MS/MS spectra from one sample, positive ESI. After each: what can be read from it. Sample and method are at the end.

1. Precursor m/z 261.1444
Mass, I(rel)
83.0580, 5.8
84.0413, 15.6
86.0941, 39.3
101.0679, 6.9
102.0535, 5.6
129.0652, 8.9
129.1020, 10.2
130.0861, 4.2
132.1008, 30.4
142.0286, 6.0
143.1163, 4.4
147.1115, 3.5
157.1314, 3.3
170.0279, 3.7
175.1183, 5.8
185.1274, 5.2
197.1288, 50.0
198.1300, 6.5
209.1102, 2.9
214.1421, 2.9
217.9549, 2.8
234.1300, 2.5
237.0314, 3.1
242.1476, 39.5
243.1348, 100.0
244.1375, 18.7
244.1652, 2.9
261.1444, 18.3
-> The ion is C11H21N2O5+. This scan alone may not settle the call. Eluted at 1.5 min.

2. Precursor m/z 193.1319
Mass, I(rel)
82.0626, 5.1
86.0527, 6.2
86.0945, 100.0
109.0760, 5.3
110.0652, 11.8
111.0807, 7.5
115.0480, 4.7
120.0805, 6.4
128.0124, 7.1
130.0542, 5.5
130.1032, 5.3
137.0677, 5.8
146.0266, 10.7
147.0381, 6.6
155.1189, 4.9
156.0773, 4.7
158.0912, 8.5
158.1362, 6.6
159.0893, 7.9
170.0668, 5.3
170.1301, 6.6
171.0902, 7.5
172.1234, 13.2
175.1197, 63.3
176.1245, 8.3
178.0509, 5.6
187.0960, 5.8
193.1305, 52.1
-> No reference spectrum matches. No confident formula. Precursor loses H2O to 175.1197. Small ions: 120.0805 C8H10N+. Eluted at 1.7 min.

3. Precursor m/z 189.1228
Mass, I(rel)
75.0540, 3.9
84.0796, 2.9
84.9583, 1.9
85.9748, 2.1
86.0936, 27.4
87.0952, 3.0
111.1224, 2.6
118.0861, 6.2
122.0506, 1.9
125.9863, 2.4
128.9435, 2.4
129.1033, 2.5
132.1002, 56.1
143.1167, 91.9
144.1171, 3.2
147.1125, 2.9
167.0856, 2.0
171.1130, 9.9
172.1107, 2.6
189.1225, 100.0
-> Tentatively Gly-Leu, CC(C)CC(NC(=O)CN)C(=O)O or a related isomer (C8H16N2O3, [M+H]+). This scan alone may not settle the call. Eluted at 1.3 min.
Peak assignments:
  75.0540: C2H7N2O+
  118.0861: C5H12NO2+ loss of C3H5NO
  132.1002: C6H14NO2+ loss of C2H3NO
  143.1167: C7H15N2O+ loss of CH2O2
  189.1225: C8H17N2O3+ precursor
Possible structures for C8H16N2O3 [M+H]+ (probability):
  Gly-Leu, CC(C)CC(NC(=O)CN)C(=O)O: 64%
  Gly-Ile, CCC(C)C(NC(=O)CN)C(=O)O: 3%
  other: 33%

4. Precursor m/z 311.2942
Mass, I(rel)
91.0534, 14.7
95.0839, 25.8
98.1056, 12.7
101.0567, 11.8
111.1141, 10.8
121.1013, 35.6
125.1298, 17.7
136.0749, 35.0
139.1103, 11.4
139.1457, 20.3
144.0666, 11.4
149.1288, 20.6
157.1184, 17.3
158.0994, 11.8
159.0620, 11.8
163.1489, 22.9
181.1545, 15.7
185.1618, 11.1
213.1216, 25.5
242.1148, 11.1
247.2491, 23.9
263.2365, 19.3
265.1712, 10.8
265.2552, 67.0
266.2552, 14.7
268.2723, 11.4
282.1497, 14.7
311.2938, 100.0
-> Ion formula probably C20H39O2+. This scan alone may not settle the call. Eluted at 1.3 min.

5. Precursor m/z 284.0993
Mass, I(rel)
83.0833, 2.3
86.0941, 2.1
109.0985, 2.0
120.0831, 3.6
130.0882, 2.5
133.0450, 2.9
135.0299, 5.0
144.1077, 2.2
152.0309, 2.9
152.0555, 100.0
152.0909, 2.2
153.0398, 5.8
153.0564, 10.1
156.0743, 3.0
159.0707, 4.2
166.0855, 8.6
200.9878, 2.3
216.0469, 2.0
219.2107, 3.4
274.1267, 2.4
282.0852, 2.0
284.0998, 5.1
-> C10H14N5O5+; most likely C10H13N5O5 as [M+H]+. No structure assigned. This scan alone may not settle the call. Eluted at 1.1 min.
Peak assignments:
  135.0299: C5H3N4O+
  152.0555: C5H6N5O+
  153.0398: C5H5N4O2+
  284.0998: C10H14N5O5+ precursor
Possible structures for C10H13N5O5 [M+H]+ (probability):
  Guanosine, Nc1nc2c(ncn2C2OC(CO)C(O)C2O)c(=O)[nH]1: 12%
  other: 88%

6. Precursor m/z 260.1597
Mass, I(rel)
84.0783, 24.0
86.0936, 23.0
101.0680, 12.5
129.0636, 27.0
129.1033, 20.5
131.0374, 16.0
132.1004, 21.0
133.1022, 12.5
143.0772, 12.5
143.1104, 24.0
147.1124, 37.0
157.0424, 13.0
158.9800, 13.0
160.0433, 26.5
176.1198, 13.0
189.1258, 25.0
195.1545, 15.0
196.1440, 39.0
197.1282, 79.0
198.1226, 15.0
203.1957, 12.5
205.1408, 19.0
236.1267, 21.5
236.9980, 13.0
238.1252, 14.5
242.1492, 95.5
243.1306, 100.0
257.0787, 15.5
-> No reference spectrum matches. No confident formula. Precursor loses NH3 to 243.1306. Small ions: 147.1124 C6H15N2O2+. Eluted at 1.2 min.

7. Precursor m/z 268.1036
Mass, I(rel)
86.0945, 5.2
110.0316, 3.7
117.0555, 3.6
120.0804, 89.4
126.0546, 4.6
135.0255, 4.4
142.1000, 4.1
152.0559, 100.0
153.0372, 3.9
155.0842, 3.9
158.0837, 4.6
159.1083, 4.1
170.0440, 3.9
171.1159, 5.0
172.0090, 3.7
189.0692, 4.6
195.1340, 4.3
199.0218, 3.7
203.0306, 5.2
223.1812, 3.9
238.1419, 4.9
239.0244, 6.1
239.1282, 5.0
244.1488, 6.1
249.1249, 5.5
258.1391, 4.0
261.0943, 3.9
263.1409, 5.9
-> C10H14N5O4+; most likely C10H13N5O4 as [M+H]+. No structure assigned. This scan alone may not settle the call. Eluted at 1.3 min.
Peak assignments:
  120.0804: C8H10N+
  126.0546: C6H8NO2+
  152.0559: C5H6N5O+
Possible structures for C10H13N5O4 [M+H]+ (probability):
  2'-Deoxyguanosine, N=c1nc(O)c2ncn(C3CC(O)C(CO)O3)c2[nH]1: 15%
  Nn1cnc2c(ncn2C2CC(O)C(CO)O2)c1=O: 13%
  Nc1nc(=O)c2ncn(C3OC(CO)CC3O)c2[nH]1: 11%
  Oxetanocin G, N=c1nc(O)c2ncn(C3OC(CO)C3CO)c2[nH]1: 8%
  other: 53%

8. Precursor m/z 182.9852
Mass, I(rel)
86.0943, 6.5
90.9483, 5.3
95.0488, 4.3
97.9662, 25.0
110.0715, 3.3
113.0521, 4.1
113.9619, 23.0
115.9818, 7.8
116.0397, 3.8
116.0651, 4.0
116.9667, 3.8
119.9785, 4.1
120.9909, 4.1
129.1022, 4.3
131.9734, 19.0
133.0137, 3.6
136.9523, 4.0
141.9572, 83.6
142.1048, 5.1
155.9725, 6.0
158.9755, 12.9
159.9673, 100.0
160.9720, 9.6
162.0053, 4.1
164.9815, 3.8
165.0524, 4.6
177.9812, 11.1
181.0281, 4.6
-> Reads as inorganic or metal-containing ion. Eluted at 1.5 min.

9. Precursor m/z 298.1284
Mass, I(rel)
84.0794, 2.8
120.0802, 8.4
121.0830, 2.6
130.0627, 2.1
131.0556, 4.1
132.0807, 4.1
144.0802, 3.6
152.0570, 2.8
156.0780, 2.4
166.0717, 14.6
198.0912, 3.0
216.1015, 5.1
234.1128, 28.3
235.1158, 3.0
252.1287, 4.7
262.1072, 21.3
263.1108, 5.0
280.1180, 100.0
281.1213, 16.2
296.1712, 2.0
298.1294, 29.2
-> The ion is C14H20NO6+. This scan alone may not settle the call. Eluted at 1.7 min.

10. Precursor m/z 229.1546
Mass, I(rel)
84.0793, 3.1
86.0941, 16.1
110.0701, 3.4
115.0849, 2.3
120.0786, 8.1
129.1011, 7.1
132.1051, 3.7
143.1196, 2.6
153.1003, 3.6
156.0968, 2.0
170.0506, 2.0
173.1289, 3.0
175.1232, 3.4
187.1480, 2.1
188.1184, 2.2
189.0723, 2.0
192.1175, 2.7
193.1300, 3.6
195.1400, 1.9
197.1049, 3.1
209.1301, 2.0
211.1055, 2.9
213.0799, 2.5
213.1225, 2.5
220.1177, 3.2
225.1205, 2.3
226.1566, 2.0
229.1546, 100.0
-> The ion is C11H21N2O3+. This scan alone may not settle the call. Eluted at 1.6 min.

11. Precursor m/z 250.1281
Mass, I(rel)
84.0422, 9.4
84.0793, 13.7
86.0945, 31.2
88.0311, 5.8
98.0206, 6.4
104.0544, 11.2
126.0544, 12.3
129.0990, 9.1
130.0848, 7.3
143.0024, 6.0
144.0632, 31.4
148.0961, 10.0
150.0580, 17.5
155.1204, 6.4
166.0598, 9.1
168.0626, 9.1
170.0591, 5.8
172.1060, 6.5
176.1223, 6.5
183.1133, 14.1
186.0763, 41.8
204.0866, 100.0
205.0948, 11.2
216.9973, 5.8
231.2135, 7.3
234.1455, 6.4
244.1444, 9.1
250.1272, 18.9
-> The ion is C10H20NO6+. This scan alone may not settle the call. Eluted at 1.5 min.

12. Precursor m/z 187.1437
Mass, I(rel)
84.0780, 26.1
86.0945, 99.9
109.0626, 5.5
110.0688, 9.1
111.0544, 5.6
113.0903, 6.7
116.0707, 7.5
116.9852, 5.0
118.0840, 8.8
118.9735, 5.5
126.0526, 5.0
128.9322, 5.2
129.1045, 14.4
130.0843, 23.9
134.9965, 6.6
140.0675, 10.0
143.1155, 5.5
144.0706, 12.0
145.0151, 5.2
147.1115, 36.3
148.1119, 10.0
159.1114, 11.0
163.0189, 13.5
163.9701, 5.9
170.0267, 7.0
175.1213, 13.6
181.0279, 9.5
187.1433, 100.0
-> The ion is C9H19N2O2+. This scan alone may not settle the call. Some main peaks are unassigned, so the spectrum may be mixed. Eluted at 1.7 min.

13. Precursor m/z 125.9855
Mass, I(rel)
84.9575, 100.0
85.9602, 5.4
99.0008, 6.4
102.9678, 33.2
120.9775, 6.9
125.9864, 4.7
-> Probably not a sample metabolite as such: calcium adduct ion, CaC3H4NO2+. Eluted at 1.4 min.

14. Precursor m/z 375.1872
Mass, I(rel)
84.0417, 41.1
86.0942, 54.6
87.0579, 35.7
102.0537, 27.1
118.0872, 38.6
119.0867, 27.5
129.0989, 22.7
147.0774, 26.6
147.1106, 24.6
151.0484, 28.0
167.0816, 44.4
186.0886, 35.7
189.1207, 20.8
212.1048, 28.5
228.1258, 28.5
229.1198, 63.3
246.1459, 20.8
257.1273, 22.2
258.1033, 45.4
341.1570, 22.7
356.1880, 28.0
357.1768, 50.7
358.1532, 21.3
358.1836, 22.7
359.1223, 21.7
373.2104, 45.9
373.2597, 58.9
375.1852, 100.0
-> The ion is C15H27N4O7+. This scan alone may not settle the call. Eluted at 1.5 min.

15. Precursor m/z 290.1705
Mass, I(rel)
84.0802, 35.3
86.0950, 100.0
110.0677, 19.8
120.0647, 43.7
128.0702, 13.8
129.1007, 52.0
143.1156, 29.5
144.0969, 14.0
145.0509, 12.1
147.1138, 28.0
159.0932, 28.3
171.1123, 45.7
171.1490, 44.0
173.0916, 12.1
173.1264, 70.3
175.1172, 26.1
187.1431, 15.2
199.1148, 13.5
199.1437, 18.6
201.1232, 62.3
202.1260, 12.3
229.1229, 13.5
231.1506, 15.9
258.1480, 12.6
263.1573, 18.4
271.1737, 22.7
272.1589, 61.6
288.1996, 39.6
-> C12H24N3O5+; most likely C12H23N3O5 as [M+H]+. No structure assigned. This scan alone may not settle the call. Eluted at 1.6 min.
Peak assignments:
  84.0802: C5H10N+
  86.0950: C5H12N+
  120.0647: C4H10NO3+
  128.0702: C6H10NO2+
  129.1007: C6H13N2O+
  145.0509: C9H7NO+•
  171.1123: C8H15N2O2+
  171.1490: C9H19N2O+
  173.0916: C7H13N2O3+
  187.1431: C9H19N2O2+
  199.1437: C10H19N2O2+ loss of C2H5NO3
  201.1232: C9H17N2O3+ loss of C3H7NO2
  272.1589: C12H22N3O4+ loss of H2O

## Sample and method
Organism or sample type: Mus musculus
Instrument: maXis
Genotype: Iga knockout
Time: 6 months
Strain: C57Bl/6
Treatment: high-fat diet
Method: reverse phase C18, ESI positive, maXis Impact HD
Antibiotics: none
Material: feces
Extract: ethanol-water (9:1)
Health: NASH, obesity, no IgA
Title: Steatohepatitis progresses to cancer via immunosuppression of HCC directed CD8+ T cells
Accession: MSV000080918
